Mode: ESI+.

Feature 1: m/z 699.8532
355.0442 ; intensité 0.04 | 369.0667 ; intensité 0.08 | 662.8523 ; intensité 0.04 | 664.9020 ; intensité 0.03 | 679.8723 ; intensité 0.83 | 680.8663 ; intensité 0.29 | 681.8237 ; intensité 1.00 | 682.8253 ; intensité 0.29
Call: Reads as inorganic or metal-containing ion. Eluted at 306 s.

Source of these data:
Source: Fungi
Mass spectrometer: amaZon X
Preparation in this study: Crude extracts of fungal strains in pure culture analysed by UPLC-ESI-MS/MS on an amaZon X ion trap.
Method: UPLC-ESI-MS/MS, amaZon X
Setting: root endosphere isolate
Material: crude extract of pure fungal culture
Dataset: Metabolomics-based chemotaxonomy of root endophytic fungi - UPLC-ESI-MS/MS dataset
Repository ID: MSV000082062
